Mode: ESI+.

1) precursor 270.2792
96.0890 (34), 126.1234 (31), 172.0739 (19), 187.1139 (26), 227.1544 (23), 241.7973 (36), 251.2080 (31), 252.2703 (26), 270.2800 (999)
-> Tentative composition C17H36NO+. tR 8.3 min.

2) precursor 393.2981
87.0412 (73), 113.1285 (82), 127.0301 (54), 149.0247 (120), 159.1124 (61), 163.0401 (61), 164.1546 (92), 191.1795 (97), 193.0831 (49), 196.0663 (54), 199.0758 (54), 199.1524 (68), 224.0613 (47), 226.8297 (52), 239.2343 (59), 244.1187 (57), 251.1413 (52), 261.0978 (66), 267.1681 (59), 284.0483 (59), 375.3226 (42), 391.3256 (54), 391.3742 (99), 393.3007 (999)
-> Tentative composition C24H41O4+. This scan alone may not settle the call. tR 8.4 min.

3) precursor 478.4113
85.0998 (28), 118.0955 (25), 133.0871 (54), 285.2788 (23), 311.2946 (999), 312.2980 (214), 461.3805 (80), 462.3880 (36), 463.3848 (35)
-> Composition C26H56NO6+; not identified further. Much of the strong signal is not assigned to this ion. tR 8.2 min.

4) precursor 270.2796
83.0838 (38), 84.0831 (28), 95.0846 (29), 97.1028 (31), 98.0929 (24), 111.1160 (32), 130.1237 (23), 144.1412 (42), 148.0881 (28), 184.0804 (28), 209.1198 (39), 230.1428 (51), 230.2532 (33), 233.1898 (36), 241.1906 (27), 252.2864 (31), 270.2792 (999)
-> Tentative composition C17H36NO+. This scan alone may not settle the call. tR 8.2 min.

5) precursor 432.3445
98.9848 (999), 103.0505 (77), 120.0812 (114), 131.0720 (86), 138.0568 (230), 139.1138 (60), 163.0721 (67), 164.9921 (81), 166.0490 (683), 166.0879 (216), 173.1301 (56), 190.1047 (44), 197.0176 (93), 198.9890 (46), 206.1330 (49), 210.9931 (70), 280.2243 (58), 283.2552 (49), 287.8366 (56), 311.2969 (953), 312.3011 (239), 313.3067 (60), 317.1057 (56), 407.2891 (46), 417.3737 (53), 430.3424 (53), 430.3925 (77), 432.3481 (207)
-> Tentative composition C25H47NNaO3+. Another ion of the same compound would help confirm this. tR 8.1 min.

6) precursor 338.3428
83.0854 (43, C6H11+), 95.0878 (52), 97.0602 (30), 97.1018 (64, C7H13+), 100.0763 (80, C5H10NO+), 109.1006 (79, C8H13+), 110.1090 (26), 114.0909 (74, C6H12NO+), 121.0991 (23), 125.1353 (26), 128.1074 (78, C7H14NO+), 135.1181 (42), 137.1372 (22), 139.1111 (33, C9H15O+), 142.1245 (33), 149.1326 (91, C11H17+), 153.1239 (31), 156.1343 (20), 157.1438 (20), 193.1904 (27), 240.2319 (30, C15H30NO+ loss of C7H14), 254.2513 (21), 268.2411 (20), 282.2874 (32), 303.3014 (79), 321.3140 (253, C22H41O+ loss of NH3), 322.3244 (26), 338.3413 (999, C22H44NO+ (precursor))
-> Likely the lipid FA 22:1 amide (C22H43NO, [M+H]+). (p = 0.75). tR 8.4 min.

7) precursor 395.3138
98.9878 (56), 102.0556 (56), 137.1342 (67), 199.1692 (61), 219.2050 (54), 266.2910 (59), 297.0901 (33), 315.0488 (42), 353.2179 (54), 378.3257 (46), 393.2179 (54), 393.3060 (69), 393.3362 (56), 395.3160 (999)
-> Tentative composition C24H43O4+. This scan alone may not settle the call. tR 8.3 min.

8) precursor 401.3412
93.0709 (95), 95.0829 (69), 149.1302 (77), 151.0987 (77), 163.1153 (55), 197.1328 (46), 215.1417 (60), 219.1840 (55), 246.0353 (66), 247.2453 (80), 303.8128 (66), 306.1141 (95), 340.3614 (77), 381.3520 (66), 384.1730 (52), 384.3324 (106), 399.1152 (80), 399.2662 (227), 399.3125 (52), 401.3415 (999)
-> Tentative composition C27H45O2+. This scan alone may not settle the call. tR 8.2 min.

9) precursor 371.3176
83.0846 (67), 101.0544 (116), 109.1061 (67), 111.0434 (189, C6H7O2+), 111.1222 (80), 113.1368 (124), 129.0555 (999, C6H9O3+), 147.0648 (300, C6H11O4+), 148.0688 (70), 149.0934 (70), 149.1385 (91), 175.1492 (62, C13H19+), 203.1524 (62), 233.0489 (62), 241.1903 (176), 249.9872 (60), 259.1993 (158), 284.0326 (78), 331.2580 (65), 352.3572 (205), 353.3347 (62), 355.0702 (114), 356.0827 (62), 369.2646 (60), 369.3075 (83), 369.3566 (116), 369.3882 (243), 371.3174 (109, C22H43O4+ (precursor))
-> Composition C22H43O4+; not identified further. This scan alone may not settle the call. (p = 0.97). tR 8.3 min.

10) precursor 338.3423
83.0873 (39), 85.1010 (27, C6H13+), 95.0846 (22), 97.0649 (19, C6H9O+), 97.1019 (45, C7H13+), 100.0748 (31), 107.0861 (16, C8H11+), 109.1041 (19), 111.0805 (30, C7H11O+), 111.1171 (36, C8H15+), 114.0910 (30, C6H12NO+), 121.1011 (28, C9H13+), 123.1179 (19, C9H15+), 125.0975 (19), 125.1331 (33, C9H17+), 128.1078 (27, C7H14NO+), 135.1176 (20, C10H15+), 137.1338 (23), 142.1228 (17, C8H16NO+), 156.1395 (22, C9H18NO+), 170.1542 (16, C10H20NO+), 184.1703 (23, C11H22NO+), 226.2193 (17), 282.2751 (15), 303.3058 (59, C22H39+ loss of H2O + NH3), 321.3164 (169, C22H41O+ loss of NH3), 322.3205 (28), 338.3423 (999, C22H44NO+ (precursor))
-> Tentatively the lipid FA 22:1 amide (C22H43NO, [M+H]+). (p = 0.50). tR 8.4 min.

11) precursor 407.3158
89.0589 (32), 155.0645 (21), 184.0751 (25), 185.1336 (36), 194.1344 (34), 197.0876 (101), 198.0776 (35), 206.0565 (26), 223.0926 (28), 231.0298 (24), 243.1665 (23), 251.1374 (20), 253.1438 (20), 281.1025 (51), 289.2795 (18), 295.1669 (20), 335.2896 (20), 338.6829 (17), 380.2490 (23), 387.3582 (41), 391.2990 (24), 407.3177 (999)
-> Composition C25H43O4+; not identified further. This scan alone may not settle the call. tR 8.3 min.

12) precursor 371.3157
101.0590 (268, C5H9O2+), 102.0624 (26), 111.0433 (192, C6H7O2+), 113.1320 (21), 129.0546 (999, C6H9O3+), 130.0574 (28), 147.0657 (290, C6H11O4+), 148.0689 (42), 241.1807 (59, C14H25O3+), 259.1878 (54), 285.0027 (27), 355.0668 (26), 369.3134 (26)
-> Tentatively Di(2-ethylhexyl) adipate, CCCCC(CC)COC(=O)CCCCC(=O)OCC(CC)CCCC (C22H42O4, [M+H]+). Likely class: Fatty Acyls. This scan alone may not settle the call. (p = 0.52). tR 8.4 min.
Ranked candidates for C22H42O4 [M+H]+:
  Di(2-ethylhexyl) adipate, CCCCC(CC)COC(=O)CCCCC(=O)OCC(CC)CCCC, p=0.52
  Dioctyl adipate, CCCCCCCCOC(=O)CCCCC(=O)OCCCCCCCC, p=0.07
  dioctan-2-yl hexanedioate, CCCCCCC(C)OC(=O)CCCCC(=O)OC(C)CCCCCC, p=0.03
  none of these, p=0.38

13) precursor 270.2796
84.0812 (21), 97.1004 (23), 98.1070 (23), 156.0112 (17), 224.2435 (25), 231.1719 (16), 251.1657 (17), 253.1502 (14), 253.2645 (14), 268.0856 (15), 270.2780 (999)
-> Tentative composition C17H36NO+. tR 8.3 min.

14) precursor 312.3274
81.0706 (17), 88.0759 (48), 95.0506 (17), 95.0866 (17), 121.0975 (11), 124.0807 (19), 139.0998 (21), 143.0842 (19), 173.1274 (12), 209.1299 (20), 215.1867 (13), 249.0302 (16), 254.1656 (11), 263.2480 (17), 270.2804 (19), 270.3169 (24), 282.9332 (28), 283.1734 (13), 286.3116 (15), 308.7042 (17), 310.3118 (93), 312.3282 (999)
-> Composition C20H42NO+; not identified further. This scan alone may not settle the call. tR 8.1 min.

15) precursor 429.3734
119.0827 (32), 137.0589 (21), 151.0735 (34), 165.0914 (999, C10H13O2+), 166.0961 (198), 167.1022 (26), 176.0771 (23), 179.1075 (40, C11H15O2+), 190.1057 (23), 195.1119 (23), 205.1177 (42), 217.1155 (27), 311.2855 (21), 337.2585 (25), 399.3222 (22), 427.3007 (58), 427.3525 (117), 429.3741 (82, C29H49O2+ (precursor))
-> Composition C29H49O2+; not identified further. This scan alone may not settle the call. (p = 0.96). tR 8.1 min.

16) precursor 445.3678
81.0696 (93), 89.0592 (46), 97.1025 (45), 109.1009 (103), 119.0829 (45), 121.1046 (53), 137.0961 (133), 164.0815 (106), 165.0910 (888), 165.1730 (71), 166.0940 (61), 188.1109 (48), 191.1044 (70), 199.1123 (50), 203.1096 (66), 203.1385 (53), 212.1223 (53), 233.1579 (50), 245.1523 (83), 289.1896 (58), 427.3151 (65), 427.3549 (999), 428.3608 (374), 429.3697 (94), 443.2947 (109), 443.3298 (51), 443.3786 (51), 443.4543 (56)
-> Composition C29H49O3+; not identified further. This scan alone may not settle the call. tR 8.1 min.

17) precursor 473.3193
97.1026 (37), 98.9855 (40), 111.1155 (76), 147.1189 (41), 151.1496 (27), 160.8492 (31), 170.9371 (28), 173.0386 (66), 174.0480 (41), 216.2660 (26), 249.0683 (612, C13H14O3P+), 250.0775 (50), 282.8340 (30), 305.1295 (503, C17H22O3P+), 306.1319 (104), 307.1382 (57), 361.1440 (43), 361.1919 (999, C21H30O3P+), 362.1969 (230), 363.1940 (46), 413.3256 (45), 415.3580 (36), 417.2526 (598), 418.2573 (269), 419.2689 (29), 471.3252 (130), 471.3825 (33), 473.3190 (897, C29H46O3P+ (precursor))
-> Likely formula C29H45O3P ([M+H]+, ion C29H46O3P+). Likely class: Benzene and substituted derivatives. This scan alone may not settle the call. (p = 0.82). tR 8.4 min.
Ranked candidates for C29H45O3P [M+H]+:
  bis(2,4-ditert-butylphenyl) methyl phosphite, COP(Oc1ccc(C(C)(C)C)cc1C(C)(C)C)Oc1ccc(C(C)(C)C)cc1C(C)(C)C, p=0.24
  CC(C)(C)c1ccc(OP(C)(=O)Oc2ccc(C(C)(C)C)cc2C(C)(C)C)c(C(C)(C)C)c1, p=0.07
  Cc1cc(C(C)(C)C)c(OP(O)Oc2ccc(C(C)(C)C)cc2C(C)(C)C)c(C(C)(C)C)c1, p=0.03
  none of these, p=0.66

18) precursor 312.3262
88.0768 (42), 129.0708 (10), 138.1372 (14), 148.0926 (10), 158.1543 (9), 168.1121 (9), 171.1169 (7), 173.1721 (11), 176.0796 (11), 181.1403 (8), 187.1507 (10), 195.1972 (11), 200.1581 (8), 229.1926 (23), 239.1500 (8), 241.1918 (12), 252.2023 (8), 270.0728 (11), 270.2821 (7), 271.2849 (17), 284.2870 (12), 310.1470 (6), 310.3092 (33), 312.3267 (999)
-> Composition C20H42NO+; not identified further. This scan alone may not settle the call. tR 8.1 min.

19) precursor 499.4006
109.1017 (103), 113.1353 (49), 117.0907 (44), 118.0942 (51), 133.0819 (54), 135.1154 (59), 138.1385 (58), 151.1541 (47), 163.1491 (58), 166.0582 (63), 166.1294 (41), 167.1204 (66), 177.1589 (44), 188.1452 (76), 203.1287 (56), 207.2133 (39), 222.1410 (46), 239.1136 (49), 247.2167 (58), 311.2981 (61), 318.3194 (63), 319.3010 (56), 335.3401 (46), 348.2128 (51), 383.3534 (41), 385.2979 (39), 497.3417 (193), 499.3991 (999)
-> By mass alone: 163.1491 C12H19+, 109.1017 C8H13+. No formula scored well. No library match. tR 8.1 min.

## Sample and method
Species: Homo sapiens
Acquired on: maXis
Study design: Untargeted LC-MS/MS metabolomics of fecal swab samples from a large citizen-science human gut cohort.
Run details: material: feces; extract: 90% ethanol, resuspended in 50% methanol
Data set: AmericanGut3K dataset
Repository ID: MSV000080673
